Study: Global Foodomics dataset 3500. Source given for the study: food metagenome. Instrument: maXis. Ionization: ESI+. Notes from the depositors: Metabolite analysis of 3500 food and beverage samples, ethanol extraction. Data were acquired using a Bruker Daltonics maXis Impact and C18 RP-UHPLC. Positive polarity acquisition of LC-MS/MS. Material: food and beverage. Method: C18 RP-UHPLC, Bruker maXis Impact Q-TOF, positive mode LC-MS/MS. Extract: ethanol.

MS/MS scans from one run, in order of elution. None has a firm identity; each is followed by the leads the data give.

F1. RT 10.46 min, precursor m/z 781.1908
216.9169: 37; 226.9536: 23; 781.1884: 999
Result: Reads as siloxane background ion. This scan alone may not settle the call. Estimated probability 0.93.

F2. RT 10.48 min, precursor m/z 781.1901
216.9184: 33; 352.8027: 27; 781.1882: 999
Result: Reads as siloxane background ion. This scan alone may not settle the call. Estimated probability 0.93.

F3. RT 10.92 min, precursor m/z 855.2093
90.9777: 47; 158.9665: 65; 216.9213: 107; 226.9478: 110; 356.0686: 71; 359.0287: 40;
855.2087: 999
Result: Reads as siloxane background ion. This scan alone may not settle the call. Estimated probability 0.93.

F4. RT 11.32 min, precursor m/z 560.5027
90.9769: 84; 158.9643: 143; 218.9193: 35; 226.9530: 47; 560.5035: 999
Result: Ion formula C34H67NNaO3+; adduct and structure open. This ion alone may not settle the call.

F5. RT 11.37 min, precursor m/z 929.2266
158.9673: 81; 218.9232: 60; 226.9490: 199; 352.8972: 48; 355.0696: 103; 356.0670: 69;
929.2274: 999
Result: Reads as siloxane background ion. This scan alone may not settle the call. Estimated probability 0.93.

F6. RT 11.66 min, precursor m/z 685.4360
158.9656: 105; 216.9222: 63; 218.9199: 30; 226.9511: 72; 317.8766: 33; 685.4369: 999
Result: Ion formula C42H63NaO4P+; adduct and structure open. This ion alone may not settle the call.

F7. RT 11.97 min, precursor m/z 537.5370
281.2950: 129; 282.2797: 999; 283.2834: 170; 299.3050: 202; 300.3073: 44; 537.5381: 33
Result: [M+H]+ of C34H68N2O2; a weak lead is N-[2-(hexadecanoylamino)ethyl]hexadecanamide, CCCCCCCCCCCCCCCC(=O)NCCNC(=O)CCCCCCCCCCCCCCC or something close to it. Class: Fatty Acyls. Estimated probability 0.68.
Structure candidates for C34H68N2O2 [M+H]+, most likely first: N-[2-(hexadecanoylamino)ethyl]hexadecanamide, CCCCCCCCCCCCCCCC(=O)NCCNC(=O)CCCCCCCCCCCCCCC: 68%; other: 32%
Assigned peaks: 281.2950: C18H37N2+; 282.2797: C18H36NO+; 537.5381: C34H69N2O2+ (precursor)

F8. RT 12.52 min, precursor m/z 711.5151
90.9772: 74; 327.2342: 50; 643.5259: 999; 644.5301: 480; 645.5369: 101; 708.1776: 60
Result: Formula candidates: C41H76O5PS+ (83% of fragment height).
